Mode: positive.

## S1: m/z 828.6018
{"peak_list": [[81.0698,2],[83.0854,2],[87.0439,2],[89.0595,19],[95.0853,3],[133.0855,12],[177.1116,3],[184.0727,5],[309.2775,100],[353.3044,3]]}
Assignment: [M+NH4]+ of C42H82O14; a weak lead is CCCCCCCCC=CCCCCCCCC(=O)OCCOCCOCCOCCOCCOCCOCCOCCOCCOCCOCCOCCO or something close to it. (p = 0.68). Observed at 6.6 min.
Peak formulas, by exact mass: 309.2775 C20H37O2+ | 133.0855 C6H13O3+ | 89.0595 C4H9O2+
Candidates for C42H82O14 [M+NH4]+, with the chance of each: CCCCCCCCC=CCCCCCCCC(=O)OCCOCCOCCOCCOCCOCCOCCOCCOCCOCCOCCOCCO, p=0.68 | something else, p=0.32

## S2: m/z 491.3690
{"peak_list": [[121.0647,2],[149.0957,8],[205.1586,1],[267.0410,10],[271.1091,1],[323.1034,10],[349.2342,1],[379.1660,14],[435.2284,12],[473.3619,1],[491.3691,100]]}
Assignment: Ion formula probably C28H52NaO5+. This scan alone may not settle the call. Observed at 6.7 min.

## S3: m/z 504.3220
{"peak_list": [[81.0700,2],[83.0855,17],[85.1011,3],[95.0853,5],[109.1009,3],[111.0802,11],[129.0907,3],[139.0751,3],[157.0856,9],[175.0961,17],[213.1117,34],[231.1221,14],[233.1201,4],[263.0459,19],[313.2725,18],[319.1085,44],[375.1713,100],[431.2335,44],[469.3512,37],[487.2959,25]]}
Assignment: Tentatively CC(C)(C)c1cc2c(c(C(C)(C)C)c1)OP(=O)(O)Oc1c(cc(C(C)(C)C)cc1C(C)(C)C)C2 (C29H43O4P, [M+NH4]+). (p = 0.58). Observed at 6.7 min.
Peak formulas, by exact mass: 487.2959 C29H44O4P+ loss of NH3 | 431.2335 C25H36O4P+ loss of C4H11N | 375.1713 C21H28O4P+ | 319.1085 C17H20O4P+ | 263.0459 C13H12O4P+ | 111.0802 C7H11O+ | 95.0853 C7H11+ | 83.0855 C6H11+
Candidates for C29H43O4P [M+NH4]+, with the chance of each: CC(C)(C)c1cc2c(c(C(C)(C)C)c1)OP(=O)(O)Oc1c(cc(C(C)(C)C)cc1C(C)(C)C)C2, p=0.58 | something else, p=0.42

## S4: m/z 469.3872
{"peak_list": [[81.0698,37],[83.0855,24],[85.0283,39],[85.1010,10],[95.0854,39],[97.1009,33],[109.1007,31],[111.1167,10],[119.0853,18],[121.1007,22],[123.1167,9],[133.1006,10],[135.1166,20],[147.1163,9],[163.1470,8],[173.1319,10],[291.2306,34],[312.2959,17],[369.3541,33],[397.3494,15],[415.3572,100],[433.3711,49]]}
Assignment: Ion formula probably C28H53O5+. This scan alone may not settle the call. (p = 0.72). Observed at 6.7 min.
Peak formulas, by exact mass: 415.3572 C28H47O2+ loss of 3 H2O | 173.1319 C13H17+ | 163.1470 C12H19+ | 147.1163 C11H15+ | 135.1166 C10H15+ | 133.1006 C10H13+ | 123.1167 C9H15+ | 121.1007 C9H13+ | 119.0853 C9H11+ | 111.1167 C8H15+ | 109.1007 C8H13+ | 97.1009 C7H13+ | 95.0854 C7H11+ | 85.1010 C6H13+ | 85.0283 C4H5O2+ | 83.0855 C6H11+ | 81.0698 C6H9+

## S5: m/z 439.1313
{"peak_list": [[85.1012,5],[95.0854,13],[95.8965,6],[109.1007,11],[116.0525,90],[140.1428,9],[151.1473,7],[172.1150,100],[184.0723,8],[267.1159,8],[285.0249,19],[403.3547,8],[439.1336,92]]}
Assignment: Low-mass fragments fit 151.1473 C11H19+, 140.1428 C9H18N+, 109.1007 C8H13+, 95.0854 C7H11+, 85.1012 C6H13+. Tentative formulas, best first: C23H23N2O5S+ 0.47. Observed at 6.8 min.

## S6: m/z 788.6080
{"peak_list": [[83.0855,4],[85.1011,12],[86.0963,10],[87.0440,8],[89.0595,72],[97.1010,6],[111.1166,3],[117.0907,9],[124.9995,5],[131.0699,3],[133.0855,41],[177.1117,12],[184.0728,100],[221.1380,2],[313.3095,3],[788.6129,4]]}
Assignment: Low-mass fragments fit 133.0855 C6H13O3+, 117.0907 C6H13O2+, 97.1010 C7H13+, 89.0595 C4H9O2+, 87.0440 C4H7O2+, 86.0963 C5H12N+, 85.1011 C6H13+. Often a marker: 133.0855 (polyethylene glycol unit), 89.0595 (polyethylene glycol unit); isomers are possible. Observed at 6.8 min.

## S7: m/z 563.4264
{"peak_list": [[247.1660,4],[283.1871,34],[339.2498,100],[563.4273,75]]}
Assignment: Ion formula probably C32H60NaO6+. (p = 0.67). Observed at 6.9 min.
Peak formulas, by exact mass: 563.4273 precursor | 339.2498 C18H36NaO4+ | 283.1871 C14H28NaO4+

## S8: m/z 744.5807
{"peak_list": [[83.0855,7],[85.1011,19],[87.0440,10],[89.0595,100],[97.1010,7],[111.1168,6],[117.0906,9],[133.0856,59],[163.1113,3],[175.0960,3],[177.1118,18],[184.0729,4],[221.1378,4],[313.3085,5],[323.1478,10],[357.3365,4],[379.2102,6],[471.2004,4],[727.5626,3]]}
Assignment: [M+NH4]+ of C38H78O12; a weak lead is CCCCCCCCCCCCCCCCOCCOCCOCCOCCOCCOCCOCCOCCOCCOCCOCCO or something close to it. (p = 0.62). Observed at 6.9 min.
Peak formulas, by exact mass: 379.2102 C21H31O6+ | 357.3365 C22H45O3+ | 323.1478 C17H23O6+ | 313.3085 C20H41O2+ | 177.1118 C8H17O4+ | 133.0856 C6H13O3+ | 117.0906 C6H13O2+ | 111.1168 C8H15+ | 97.1010 C7H13+ | 89.0595 C4H9O2+ | 87.0440 C4H7O2+ | 85.1011 C6H13+ | 83.0855 C6H11+
Candidates for C38H78O12 [M+NH4]+, with the chance of each: CCCCCCCCCCCCCCCCOCCOCCOCCOCCOCCOCCOCCOCCOCCOCCOCCO, p=0.62 | something else, p=0.38

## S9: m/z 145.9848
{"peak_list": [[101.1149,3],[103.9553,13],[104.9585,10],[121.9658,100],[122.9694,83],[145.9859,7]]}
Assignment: Reads as inorganic or metal-containing ion. (p = 0.80). Observed at 6.9 min.

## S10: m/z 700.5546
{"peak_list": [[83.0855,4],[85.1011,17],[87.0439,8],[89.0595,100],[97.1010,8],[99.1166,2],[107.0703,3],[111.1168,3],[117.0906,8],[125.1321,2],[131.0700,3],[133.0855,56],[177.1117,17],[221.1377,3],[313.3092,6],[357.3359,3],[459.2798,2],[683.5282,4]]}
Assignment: [M+NH4]+ of C36H74O11; a weak lead is CCCCCCCCCCCCCCCCOCCOCCOCCOCCOCCOCCOCCOCCOCCOCCO or something close to it. (p = 0.51). Observed at 6.9 min.
Peak formulas, by exact mass: 313.3092 C20H41O2+ | 177.1117 C8H17O4+ | 133.0855 C6H13O3+ | 117.0906 C6H13O2+ | 97.1010 C7H13+ | 89.0595 C4H9O2+ | 87.0439 C4H7O2+ | 85.1011 C6H13+ | 83.0855 C6H11+
Candidates for C36H74O11 [M+NH4]+, with the chance of each: CCCCCCCCCCCCCCCCOCCOCCOCCOCCOCCOCCOCCOCCOCCOCCO, p=0.51 | something else, p=0.49

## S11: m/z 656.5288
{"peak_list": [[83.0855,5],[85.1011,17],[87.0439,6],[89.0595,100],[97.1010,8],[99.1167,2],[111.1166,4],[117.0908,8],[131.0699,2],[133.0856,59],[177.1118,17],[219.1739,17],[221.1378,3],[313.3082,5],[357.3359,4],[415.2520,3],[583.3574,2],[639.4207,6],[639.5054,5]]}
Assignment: [M+NH4]+ of C34H70O10; a weak lead is CCCCCCCCCCCCCCCCOCCOCCOCCOCCOCCOCCOCCOCCOCCO or something close to it. Class: Organooxygen compounds. (p = 0.66). Observed at 6.9 min.
Peak formulas, by exact mass: 313.3082 C20H41O2+ | 219.1739 C15H23O+ | 117.0908 C6H13O2+ | 111.1166 C8H15+ | 97.1010 C7H13+ | 87.0439 C4H7O2+ | 85.1011 C6H13+ | 83.0855 C6H11+
Candidates for C34H70O10 [M+NH4]+, with the chance of each: CCCCCCCCCCCCCCCCOCCOCCOCCOCCOCCOCCOCCOCCOCCO, p=0.66 | something else, p=0.34

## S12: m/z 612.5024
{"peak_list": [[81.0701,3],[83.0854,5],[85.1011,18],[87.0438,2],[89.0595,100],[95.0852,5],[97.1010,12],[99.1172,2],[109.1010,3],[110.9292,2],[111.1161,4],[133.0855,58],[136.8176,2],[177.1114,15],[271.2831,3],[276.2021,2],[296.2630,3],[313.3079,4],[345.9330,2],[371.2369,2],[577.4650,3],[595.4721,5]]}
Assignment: [M+NH4]+ of C32H66O9; a weak lead is CCCCCCCCCCCCCCCCOCCOCCOCCOCCOCCOCCOCCOCCO or something close to it. (p = 0.52). Observed at 7.0 min.
Peak formulas, by exact mass: 111.1161 C8H15+ | 97.1010 C7H13+ | 95.0852 C7H11+ | 85.1011 C6H13+ | 83.0854 C6H11+
Candidates for C32H66O9 [M+NH4]+, with the chance of each: CCCCCCCCCCCCCCCCOCCOCCOCCOCCOCCOCCOCCOCCO, p=0.52 | something else, p=0.48

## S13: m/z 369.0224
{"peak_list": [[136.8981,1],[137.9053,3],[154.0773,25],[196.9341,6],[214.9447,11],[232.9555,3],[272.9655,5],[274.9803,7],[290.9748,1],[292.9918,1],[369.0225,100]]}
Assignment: Reads as inorganic or metal-containing ion. (p = 0.80). Observed at 7.0 min.

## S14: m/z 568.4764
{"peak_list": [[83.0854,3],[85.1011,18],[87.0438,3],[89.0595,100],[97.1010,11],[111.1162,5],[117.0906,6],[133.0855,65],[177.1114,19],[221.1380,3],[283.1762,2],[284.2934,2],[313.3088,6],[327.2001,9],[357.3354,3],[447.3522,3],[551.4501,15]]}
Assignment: [M+NH4]+ of C30H62O8; a weak lead is CCCCCCCCCCCCCCCCOCCOCCOCCOCCOCCOCCOCCO or something close to it. Class: Organooxygen compounds. (p = 0.70). Observed at 7.0 min.
Peak formulas, by exact mass: 551.4501 C30H63O8+ loss of NH3 | 327.2001 C14H31O8+ | 117.0906 C6H13O2+ | 111.1162 C8H15+ | 97.1010 C7H13+ | 85.1011 C6H13+
Candidates for C30H62O8 [M+NH4]+, with the chance of each: CCCCCCCCCCCCCCCCOCCOCCOCCOCCOCCOCCOCCO, p=0.70 | something else, p=0.30

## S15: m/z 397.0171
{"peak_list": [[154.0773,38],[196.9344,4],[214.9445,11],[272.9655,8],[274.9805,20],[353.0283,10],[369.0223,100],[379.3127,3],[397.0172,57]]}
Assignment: Mass differences fit CO to 369.0223. Tentative formulas, best first: C19H14BrN2O3+ 0.40. Observed at 7.0 min.

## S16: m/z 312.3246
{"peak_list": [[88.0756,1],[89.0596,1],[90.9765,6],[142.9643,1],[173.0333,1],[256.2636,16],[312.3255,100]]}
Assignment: Likely formula C20H41NO ([M+H]+, ion C20H42NO+). (p = 0.97). Observed at 7.0 min.
Peak formulas, by exact mass: 312.3255 precursor | 256.2636 C16H34NO+ loss of C4H8 | 88.0756 C4H10NO+
Candidates for C20H41NO [M+H]+, with the chance of each: Palmitamide, N-isobutyl-, CCCCCCCCCCCCCCCC(=O)NCC(C)C, p=0.10 | N-butylhexadecanamide, CCCCCCCCCCCCCCCC(=O)NCCCC, p=0.05 | something else, p=0.85

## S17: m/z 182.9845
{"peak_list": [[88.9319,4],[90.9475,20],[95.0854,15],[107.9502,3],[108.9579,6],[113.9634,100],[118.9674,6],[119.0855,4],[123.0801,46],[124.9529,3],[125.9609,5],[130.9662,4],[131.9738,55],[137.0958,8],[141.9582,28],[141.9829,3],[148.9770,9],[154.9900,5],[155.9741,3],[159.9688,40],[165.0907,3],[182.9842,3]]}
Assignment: Reads as inorganic or metal-containing ion. (p = 0.80). Observed at 7.0 min.

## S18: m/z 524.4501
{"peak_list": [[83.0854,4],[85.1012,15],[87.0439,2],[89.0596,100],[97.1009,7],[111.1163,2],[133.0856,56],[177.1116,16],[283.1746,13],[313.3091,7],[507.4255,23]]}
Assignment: [M+NH4]+ of C28H58O7; a weak lead is CCCCCCCCCCCCCCCCOCCOCCOCCOCCOCCOCCO or something close to it. Class: Organooxygen compounds. (p = 0.57). Observed at 7.0 min.
Peak formulas, by exact mass: 507.4255 C28H59O7+ loss of NH3 | 283.1746 C12H27O7+ | 97.1009 C7H13+ | 85.1012 C6H13+ | 83.0854 C6H11+
Candidates for C28H58O7 [M+NH4]+, with the chance of each: CCCCCCCCCCCCCCCCOCCOCCOCCOCCOCCOCCO, p=0.57 | something else, p=0.43

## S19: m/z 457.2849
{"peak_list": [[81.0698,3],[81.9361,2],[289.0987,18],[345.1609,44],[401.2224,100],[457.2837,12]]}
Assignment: Likely formula C28H41O3P ([M+H]+, ion C28H42O3P+). (p = 0.71). Observed at 7.0 min.
Peak formulas, by exact mass: 457.2837 precursor | 401.2224 C24H34O3P+ loss of C4H8 | 345.1609 C20H26O3P+ | 289.0987 C16H18O3P+
Candidates for C28H41O3P [M+H]+, with the chance of each: CC(C)(C)c1cc(C(C)(C)C)c2op(O)oc3c(C(C)(C)C)cc(C(C)(C)C)cc3c2c1, p=0.27 | something else, p=0.73

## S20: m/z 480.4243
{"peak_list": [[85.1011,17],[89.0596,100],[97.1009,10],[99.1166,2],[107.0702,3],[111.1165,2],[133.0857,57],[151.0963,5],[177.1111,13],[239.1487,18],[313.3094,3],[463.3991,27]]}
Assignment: [M+NH4]+ of C26H54O6; a weak lead is 2-[2-[2-[2-(2-hexadecoxyethoxy)ethoxy]ethoxy]ethoxy]ethanol, CCCCCCCCCCCCCCCCOCCOCCOCCOCCOCCO or something close to it. Class: Organooxygen compounds. (p = 0.69). Observed at 7.0 min.
Peak formulas, by exact mass: 463.3991 C26H55O6+ loss of NH3 | 239.1487 C10H23O6+ | 151.0963 C6H15O4+ | 97.1009 C7H13+ | 85.1011 C6H13+
Candidates for C26H54O6 [M+NH4]+, with the chance of each: 2-[2-[2-[2-(2-hexadecoxyethoxy)ethoxy]ethoxy]ethoxy]ethanol, CCCCCCCCCCCCCCCCOCCOCCOCCOCCOCCO, p=0.69 | something else, p=0.31

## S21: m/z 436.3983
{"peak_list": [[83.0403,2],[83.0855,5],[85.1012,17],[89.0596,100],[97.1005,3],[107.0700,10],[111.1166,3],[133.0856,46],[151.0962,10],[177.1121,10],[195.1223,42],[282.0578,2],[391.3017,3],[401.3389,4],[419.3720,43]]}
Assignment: Likely 2-[2-[2-(2-hexadecoxyethoxy)ethoxy]ethoxy]ethanol, CCCCCCCCCCCCCCCCOCCOCCOCCOCCO or a close isomer (C24H50O5, [M+NH4]+). Class: Organooxygen compounds. (p = 0.73). Observed at 7.0 min.
Peak formulas, by exact mass: 419.3720 C24H51O5+ loss of NH3 | 195.1223 C8H19O5+ | 151.0962 C6H15O4+ | 107.0700 C4H11O3+ | 85.1012 C6H13+ | 83.0855 C6H11+
Candidates for C24H50O5 [M+NH4]+, with the chance of each: 2-[2-[2-(2-hexadecoxyethoxy)ethoxy]ethoxy]ethanol, CCCCCCCCCCCCCCCCOCCOCCOCCOCCO, p=0.73 | something else, p=0.27

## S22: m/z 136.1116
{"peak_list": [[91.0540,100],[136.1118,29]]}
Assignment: Ion formula C9H14N+; adduct and structure open. Class: Benzene and substituted derivatives. This scan alone may not settle the call. (p = 0.98). Observed at 7.1 min.
Peak formulas, by exact mass: 136.1118 precursor | 91.0540 C7H7+ loss of C2H7N

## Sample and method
Sample origin: Homo sapiens
Acquired on: Q Exactive
Clinical group: no disease reported
Material: tooth powder
Method: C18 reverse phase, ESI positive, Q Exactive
Extract: methanol-water (1:1)
Project: phase2 1000 teeth
Keywords: Teeth, Stains
Repository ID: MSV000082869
